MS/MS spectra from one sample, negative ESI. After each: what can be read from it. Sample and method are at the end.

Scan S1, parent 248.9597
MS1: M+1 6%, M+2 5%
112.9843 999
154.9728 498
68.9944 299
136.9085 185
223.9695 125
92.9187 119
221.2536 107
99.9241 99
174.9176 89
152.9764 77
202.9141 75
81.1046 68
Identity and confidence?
Likely inorganic or metal-containing ion. Confidence 0.80. Observed at 121 s. CE 40.

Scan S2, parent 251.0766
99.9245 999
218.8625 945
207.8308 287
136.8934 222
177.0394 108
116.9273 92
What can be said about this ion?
Likely inorganic or metal-containing ion. A better scan would help confirm this. Confidence 0.78. The spectrum may be mixed. Observed at 121 s. CE 40.

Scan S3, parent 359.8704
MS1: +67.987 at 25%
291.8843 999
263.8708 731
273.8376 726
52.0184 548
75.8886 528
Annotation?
Likely inorganic or metal-containing ion. Confidence 0.65. Observed at 122 s. CE 40.

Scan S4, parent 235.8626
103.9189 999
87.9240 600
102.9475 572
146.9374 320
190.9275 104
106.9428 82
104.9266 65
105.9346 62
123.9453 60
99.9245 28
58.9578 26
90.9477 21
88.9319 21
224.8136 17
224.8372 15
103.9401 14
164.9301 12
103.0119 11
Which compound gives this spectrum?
Likely inorganic or metal-containing ion. Confidence 0.80. The spectrum may be mixed. Observed at 122 s. CE 40.

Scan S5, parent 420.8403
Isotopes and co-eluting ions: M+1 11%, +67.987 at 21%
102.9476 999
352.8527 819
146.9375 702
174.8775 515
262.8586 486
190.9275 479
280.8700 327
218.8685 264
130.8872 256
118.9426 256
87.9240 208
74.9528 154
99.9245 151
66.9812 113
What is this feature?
Likely inorganic or metal-containing ion. Confidence 0.80. Observed at 122 s. CE 40.

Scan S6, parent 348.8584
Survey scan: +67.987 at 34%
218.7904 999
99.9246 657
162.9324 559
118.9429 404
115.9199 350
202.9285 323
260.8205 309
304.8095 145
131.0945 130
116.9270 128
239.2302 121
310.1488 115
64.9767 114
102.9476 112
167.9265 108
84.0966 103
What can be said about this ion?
Likely inorganic or metal-containing ion. Confidence 0.80. Observed at 122 s. CE 40.

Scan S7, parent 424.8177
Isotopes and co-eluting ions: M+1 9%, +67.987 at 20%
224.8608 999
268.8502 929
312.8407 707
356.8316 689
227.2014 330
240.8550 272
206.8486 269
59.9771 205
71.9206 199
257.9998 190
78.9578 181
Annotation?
Likely inorganic or metal-containing ion. Confidence 0.80. Observed at 122 s. CE 40.

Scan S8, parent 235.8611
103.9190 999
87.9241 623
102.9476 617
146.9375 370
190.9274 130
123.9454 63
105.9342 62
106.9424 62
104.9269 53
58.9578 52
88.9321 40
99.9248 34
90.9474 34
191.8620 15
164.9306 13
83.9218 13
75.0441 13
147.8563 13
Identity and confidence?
Likely inorganic or metal-containing ion. Confidence 0.80. The spectrum may be mixed. Observed at 122 s. CE 40.

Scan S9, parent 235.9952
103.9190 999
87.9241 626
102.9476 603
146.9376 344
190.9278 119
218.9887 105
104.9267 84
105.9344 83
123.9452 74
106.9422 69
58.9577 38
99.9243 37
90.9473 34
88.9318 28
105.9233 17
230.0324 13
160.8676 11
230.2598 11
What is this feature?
Likely inorganic or metal-containing ion. Confidence 0.80. The spectrum may be mixed. Observed at 122 s. CE 40.

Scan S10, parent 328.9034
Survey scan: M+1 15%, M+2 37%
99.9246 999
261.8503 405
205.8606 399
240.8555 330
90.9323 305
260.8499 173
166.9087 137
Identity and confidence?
Likely inorganic or metal-containing ion. Confidence 0.80. Observed at 122 s. CE 40.

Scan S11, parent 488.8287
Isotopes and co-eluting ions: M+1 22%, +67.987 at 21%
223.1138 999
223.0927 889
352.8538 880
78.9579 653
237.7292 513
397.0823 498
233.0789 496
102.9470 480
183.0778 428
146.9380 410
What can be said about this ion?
Likely inorganic or metal-containing ion. A better scan would help confirm this. Confidence 0.78. Observed at 122 s. CE 40.

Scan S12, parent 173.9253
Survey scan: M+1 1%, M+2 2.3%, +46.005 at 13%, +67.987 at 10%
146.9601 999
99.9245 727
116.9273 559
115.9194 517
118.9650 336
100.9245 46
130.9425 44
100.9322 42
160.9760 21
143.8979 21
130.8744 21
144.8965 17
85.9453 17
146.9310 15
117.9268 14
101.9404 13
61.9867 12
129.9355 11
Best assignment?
Likely inorganic or metal-containing ion. Confidence 0.80. Observed at 122 s. CE 40.

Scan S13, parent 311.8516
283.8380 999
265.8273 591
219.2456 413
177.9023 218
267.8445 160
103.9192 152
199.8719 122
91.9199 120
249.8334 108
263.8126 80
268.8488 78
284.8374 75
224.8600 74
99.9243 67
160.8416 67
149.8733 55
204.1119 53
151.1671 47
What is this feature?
Likely inorganic or metal-containing ion. Confidence 0.80. The spectrum may be mixed. Observed at 123 s. CE 40.

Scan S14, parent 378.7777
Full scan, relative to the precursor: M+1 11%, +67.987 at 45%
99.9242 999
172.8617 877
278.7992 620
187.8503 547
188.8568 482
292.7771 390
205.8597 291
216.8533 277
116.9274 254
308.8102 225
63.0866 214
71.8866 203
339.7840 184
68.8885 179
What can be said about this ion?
Likely inorganic or metal-containing ion. Confidence 0.80. Observed at 123 s. CE 40.

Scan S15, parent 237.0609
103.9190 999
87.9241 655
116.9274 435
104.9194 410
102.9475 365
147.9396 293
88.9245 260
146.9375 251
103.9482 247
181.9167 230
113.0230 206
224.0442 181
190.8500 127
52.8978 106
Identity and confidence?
Likely inorganic or metal-containing ion. Confidence 0.80. The spectrum may be mixed. Observed at 123 s. CE 40.

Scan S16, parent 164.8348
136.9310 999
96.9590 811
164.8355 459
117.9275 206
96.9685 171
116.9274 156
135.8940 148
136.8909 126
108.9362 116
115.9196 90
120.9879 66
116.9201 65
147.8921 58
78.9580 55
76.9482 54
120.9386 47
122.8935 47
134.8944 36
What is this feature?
Likely inorganic or metal-containing ion. Confidence 0.80. The spectrum may be mixed. Observed at 123 s. CE 40.

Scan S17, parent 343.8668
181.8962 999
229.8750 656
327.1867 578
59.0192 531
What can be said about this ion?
Likely inorganic or metal-containing ion. A better scan would help confirm this. Confidence 0.78. The spectrum may be mixed. Observed at 123 s. CE 40.

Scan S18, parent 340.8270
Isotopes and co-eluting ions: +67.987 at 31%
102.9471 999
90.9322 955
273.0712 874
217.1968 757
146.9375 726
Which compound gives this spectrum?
Likely inorganic or metal-containing ion. Confidence 0.65. Observed at 123 s. CE 40.

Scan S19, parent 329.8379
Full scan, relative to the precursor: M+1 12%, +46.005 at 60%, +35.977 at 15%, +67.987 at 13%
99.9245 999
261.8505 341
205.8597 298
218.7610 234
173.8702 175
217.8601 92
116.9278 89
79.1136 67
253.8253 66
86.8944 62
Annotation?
Likely inorganic or metal-containing ion. Confidence 0.80. Observed at 123 s. CE 40.

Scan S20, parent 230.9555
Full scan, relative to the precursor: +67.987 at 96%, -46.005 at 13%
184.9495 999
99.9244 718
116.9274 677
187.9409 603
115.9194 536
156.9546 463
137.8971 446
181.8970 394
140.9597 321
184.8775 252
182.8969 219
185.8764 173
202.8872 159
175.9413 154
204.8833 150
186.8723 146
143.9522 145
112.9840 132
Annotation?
Likely inorganic or metal-containing ion. Confidence 0.80. Observed at 123 s. CE 40.

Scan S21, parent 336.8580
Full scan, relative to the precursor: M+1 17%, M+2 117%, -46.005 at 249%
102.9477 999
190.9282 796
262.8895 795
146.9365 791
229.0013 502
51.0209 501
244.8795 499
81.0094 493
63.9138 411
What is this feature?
Likely inorganic or metal-containing ion. Confidence 0.80. Observed at 123 s. CE 40.

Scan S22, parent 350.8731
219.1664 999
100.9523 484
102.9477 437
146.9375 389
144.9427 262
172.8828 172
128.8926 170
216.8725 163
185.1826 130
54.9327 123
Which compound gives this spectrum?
Likely inorganic or metal-containing ion. Confidence 0.65. The spectrum may be mixed. Observed at 123 s. CE 40.

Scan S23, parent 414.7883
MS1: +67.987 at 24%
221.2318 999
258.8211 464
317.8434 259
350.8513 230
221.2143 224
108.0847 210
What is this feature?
Likely inorganic or metal-containing ion. A better scan would help confirm this. Confidence 0.78. Observed at 123 s. CE 40.

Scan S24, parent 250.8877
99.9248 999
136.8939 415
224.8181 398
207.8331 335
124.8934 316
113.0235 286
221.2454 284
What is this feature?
Likely inorganic or metal-containing ion. Confidence 0.65. The spectrum may be mixed. Observed at 123 s. CE 40.

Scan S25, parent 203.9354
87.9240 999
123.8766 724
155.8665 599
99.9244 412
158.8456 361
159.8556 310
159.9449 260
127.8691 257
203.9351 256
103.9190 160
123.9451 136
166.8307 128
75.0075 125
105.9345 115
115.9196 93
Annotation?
Likely inorganic or metal-containing ion. Confidence 0.80. The spectrum may be mixed. Observed at 124 s. CE 40.

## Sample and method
Source: Edwardsiella tarda
Acquired on: Agilent 6470A
Preparation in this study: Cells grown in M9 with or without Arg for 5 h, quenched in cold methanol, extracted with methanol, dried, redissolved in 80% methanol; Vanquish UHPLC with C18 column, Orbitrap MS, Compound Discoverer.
This injection: medium: M9 minimal medium; material: Bacterial cells; time: 5 h; treatment: exogenous L-arginine; strain: ATCC 15947
Project: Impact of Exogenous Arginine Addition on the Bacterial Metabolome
